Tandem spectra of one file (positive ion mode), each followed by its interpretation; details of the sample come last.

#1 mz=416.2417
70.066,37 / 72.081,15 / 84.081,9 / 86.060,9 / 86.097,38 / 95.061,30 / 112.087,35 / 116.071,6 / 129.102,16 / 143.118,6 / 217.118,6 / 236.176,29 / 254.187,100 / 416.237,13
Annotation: Ion C19H34N3O7+, likely [M+H]+ of C19H33N3O7; structure open. Confidence 0.80. Retention time: 72 s.
Chance of each structure for C19H33N3O7 [M+H]+: O=C(CCCCCCCOC1OC(CO)C(O)C(O)C1O)NCCc1cnc[nH]1 (in silico) 0.06 | CC(CCCCCC(=O)NCCc1cnc[nH]1)OC1OC(CO)C(O)C(O)C1O (in silico) 0.06 | CCCCCC(CC(=O)NCCc1cnc[nH]1)OC1OC(CO)C(O)C(O)C1O (in silico) 0.04 | not listed 0.84

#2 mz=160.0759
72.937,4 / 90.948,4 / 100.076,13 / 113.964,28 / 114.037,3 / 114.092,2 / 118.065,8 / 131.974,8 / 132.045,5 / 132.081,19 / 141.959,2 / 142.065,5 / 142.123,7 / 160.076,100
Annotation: Neutral losses: H2O to 142.065, CO to 132.081, C2H4 to 132.045, C2H2O to 118.065. The ion is C10H10NO+. Retention time: 98 s.

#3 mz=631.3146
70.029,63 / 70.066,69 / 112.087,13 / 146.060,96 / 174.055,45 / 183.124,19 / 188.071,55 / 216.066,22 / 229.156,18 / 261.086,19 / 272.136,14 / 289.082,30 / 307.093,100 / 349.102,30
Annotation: Fragments with one fitting formula: 112.087 C5H10N3+, 70.066 C4H8N+, 70.029 C3H4NO+. Possible markers: 70.066 (proline immonium). Retention time: 229 s.

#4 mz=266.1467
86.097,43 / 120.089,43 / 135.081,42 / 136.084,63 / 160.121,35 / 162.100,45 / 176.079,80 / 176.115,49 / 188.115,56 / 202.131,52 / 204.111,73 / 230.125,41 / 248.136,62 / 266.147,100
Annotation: Neutral losses: H2O to 248.136, 2 H2O to 230.125, CH2O2 + H2O to 202.131, C6H10O4 to 120.089. Fragments with one fitting formula: 86.097 C5H12N+. Possible markers: 86.097 (leucine or isoleucine immonium). Retention time: 244 s.

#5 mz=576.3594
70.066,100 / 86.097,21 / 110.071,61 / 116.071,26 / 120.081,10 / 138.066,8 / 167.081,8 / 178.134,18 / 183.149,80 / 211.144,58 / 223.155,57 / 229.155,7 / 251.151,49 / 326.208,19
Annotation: Fragments with one fitting formula: 138.066 C6H8N3O+, 120.081 C8H10N+, 116.071 C5H10NO2+, 110.071 C5H8N3+, 86.097 C5H12N+, 70.066 C4H8N+. Possible markers: 110.071 (histidine immonium), 86.097 (leucine or isoleucine immonium), 70.066 (proline immonium). Retention time: 278 s.

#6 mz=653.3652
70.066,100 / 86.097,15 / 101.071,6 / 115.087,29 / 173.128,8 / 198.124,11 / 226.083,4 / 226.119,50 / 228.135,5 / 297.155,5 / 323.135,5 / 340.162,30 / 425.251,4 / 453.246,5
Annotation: Ion C29H49N8O9+, likely [M+H]+ of C29H48N8O9; structure open. Confidence 0.89. Retention time: 356 s.

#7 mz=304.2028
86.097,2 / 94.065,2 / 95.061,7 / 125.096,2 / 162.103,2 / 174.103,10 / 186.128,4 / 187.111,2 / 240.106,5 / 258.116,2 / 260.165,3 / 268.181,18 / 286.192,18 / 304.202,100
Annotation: Neutral losses: H2O to 286.192, 2 H2O to 268.181. Fragments with one fitting formula: 162.103 C9H12N3+, 125.096 C8H13O+, 95.061 C5H7N2+, 94.065 C6H8N+, 86.097 C5H12N+. Ranked ion formulas (unconfirmed): C17H26N3O2+ 0.56. Top candidate: [M+H]+ of C17H25N3O2. Retention time: 404 s.

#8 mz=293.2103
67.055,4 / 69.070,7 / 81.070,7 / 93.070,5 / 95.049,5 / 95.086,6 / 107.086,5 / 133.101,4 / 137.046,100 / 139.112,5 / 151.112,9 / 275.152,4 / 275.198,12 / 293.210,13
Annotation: The ion is C18H29O3+. Much of the strong signal is not assigned to this ion. Retention time: 430 s.

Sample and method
Organism: Bacteroides thetaiotaomicron
Acquired on: Q Exactive
Preparation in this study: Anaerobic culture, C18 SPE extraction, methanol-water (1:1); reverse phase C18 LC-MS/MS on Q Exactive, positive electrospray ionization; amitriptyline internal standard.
Treatment: Tomato extract
Medium: PSB
Strain: VPI-5482
Extract: C18 SPE, methanol-water (1:1)
Time: 72 h
Method: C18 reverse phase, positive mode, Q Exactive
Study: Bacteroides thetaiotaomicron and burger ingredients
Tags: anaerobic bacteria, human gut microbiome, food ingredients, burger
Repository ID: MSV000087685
